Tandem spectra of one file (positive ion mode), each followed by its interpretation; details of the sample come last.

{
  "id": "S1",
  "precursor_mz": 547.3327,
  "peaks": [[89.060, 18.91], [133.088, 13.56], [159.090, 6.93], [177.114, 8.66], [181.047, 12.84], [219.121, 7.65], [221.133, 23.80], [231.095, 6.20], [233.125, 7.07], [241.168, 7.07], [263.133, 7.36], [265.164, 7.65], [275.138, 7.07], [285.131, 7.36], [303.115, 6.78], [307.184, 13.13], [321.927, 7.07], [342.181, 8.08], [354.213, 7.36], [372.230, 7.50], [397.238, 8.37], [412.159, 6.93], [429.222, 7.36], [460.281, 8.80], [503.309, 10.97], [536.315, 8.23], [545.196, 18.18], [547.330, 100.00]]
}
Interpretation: Likely dodecaethylene glycol, OCCOCCOCCOCCOCCOCCOCCOCCOCCOCCOCCOCCO (C24H50O13, [M+H]+). Retention time: 2.8 min.

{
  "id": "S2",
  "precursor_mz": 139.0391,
  "peaks": [[121.029, 68.65, "C7H5O2+ (loss of H2O)"], [122.033, 3.16], [139.039, 100.00, "C7H7O3+ precursor"]]
}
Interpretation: Best ion formula, uncertain: C7H7O3+. A better scan would help confirm this. Confidence 0.86. Retention time: 2.9 min.
Candidates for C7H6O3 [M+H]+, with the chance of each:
  Salicylic acid, O=C(O)c1ccccc1O, p=11%
  6-hydroxy-5-oxocyclohexa-1,3-diene-1-carbaldehyde, O=CC1=CC=CC(=O)C1O, p=3%
  other, p=86%

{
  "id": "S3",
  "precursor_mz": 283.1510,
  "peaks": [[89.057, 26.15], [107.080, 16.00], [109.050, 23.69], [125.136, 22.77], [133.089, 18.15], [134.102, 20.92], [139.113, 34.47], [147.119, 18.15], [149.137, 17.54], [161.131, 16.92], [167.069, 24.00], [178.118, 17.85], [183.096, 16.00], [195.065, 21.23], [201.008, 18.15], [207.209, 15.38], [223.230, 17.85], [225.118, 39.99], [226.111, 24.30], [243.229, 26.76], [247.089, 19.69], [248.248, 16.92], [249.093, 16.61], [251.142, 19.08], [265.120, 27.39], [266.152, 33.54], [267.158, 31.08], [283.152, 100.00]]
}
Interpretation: Best ion formula, uncertain: C15H23O5+. A better scan would help confirm this. Much of the strong signal is not assigned to this ion. Retention time: 2.8 min.

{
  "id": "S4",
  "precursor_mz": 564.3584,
  "peaks": [[89.060, 16.44, "C4H9O2+"], [133.085, 28.78, "C6H13O3+"], [147.044, 12.50, "C9H7O2+"], [147.065, 9.21, "C6H11O4+"], [163.072, 8.72], [175.094, 8.39], [177.111, 8.39, "C8H17O4+"], [193.020, 12.17], [201.190, 11.68], [203.113, 9.70], [212.066, 7.73], [221.141, 13.16], [265.168, 9.54], [279.119, 11.35], [283.152, 12.83, "C15H23O5+"], [283.268, 7.89], [287.083, 7.40], [302.077, 9.38], [305.133, 8.06], [345.238, 11.02], [369.135, 8.39], [446.118, 8.72], [504.116, 7.89], [547.328, 71.24, "C24H51O13+ (loss of NH3)"], [548.341, 9.21], [549.363, 8.06], [561.288, 10.36], [564.357, 100.00, "C24H54NO13+ precursor"]]
}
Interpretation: Likely dodecaethylene glycol, OCCOCCOCCOCCOCCOCCOCCOCCOCCOCCOCCOCCO (C24H50O13, [M+NH4]+). Confidence 0.83. Retention time: 2.9 min.
Candidates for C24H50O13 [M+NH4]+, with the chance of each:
  dodecaethylene glycol, OCCOCCOCCOCCOCCOCCOCCOCCOCCOCCOCCOCCO, p=83%
  other, p=17%

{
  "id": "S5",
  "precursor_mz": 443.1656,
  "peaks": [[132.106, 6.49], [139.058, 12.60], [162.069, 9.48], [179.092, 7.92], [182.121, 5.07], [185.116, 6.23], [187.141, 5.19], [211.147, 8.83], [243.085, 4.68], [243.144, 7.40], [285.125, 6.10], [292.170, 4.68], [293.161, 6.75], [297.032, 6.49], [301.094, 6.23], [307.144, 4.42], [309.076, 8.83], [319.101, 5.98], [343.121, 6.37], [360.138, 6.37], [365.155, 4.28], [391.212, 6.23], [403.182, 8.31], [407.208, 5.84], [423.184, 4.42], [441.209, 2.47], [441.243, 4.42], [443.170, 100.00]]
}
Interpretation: Best ion formula, uncertain: C22H28NaO8+. A better scan would help confirm this. Retention time: 2.9 min.

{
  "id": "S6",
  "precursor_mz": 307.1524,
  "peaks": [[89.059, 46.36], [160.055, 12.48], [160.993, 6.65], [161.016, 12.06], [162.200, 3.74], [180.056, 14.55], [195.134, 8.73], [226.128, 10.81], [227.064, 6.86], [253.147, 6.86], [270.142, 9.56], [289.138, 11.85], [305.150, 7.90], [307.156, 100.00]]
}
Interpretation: Best ion formula, uncertain: C17H23O5+. A better scan would help confirm this. Retention time: 2.9 min.

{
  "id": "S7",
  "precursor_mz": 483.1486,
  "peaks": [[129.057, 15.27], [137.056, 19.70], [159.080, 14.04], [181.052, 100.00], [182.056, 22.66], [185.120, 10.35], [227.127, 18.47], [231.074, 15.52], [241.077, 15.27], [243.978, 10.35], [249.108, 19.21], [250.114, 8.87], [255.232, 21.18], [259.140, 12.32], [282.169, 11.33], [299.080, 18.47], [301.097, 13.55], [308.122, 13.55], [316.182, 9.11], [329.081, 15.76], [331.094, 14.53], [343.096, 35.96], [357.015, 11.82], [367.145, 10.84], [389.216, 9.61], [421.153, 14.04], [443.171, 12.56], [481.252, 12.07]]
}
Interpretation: Ion formula C22H27O12+; adduct and structure open. A better scan would help confirm this. Much of the strong signal is not assigned to this ion. Retention time: 2.9 min.

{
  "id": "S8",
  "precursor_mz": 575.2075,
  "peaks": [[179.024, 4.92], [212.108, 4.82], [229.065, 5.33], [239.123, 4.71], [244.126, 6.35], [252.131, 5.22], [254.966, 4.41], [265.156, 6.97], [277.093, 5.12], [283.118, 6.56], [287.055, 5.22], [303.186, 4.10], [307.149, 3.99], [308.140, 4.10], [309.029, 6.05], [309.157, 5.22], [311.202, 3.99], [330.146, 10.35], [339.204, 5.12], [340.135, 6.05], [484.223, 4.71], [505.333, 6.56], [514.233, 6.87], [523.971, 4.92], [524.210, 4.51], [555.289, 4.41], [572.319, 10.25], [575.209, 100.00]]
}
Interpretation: Best ion formula, uncertain: C27H36NaO12+. A better scan would help confirm this. Retention time: 2.9 min.

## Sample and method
Organism or sample type: Homo sapiens
MS platform: maXis
Preparation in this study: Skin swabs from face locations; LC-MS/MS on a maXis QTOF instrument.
Sample: treatment: Colgate facial cleanser; time: day 14, 4 hours after use; material: facial skin swab
Dataset: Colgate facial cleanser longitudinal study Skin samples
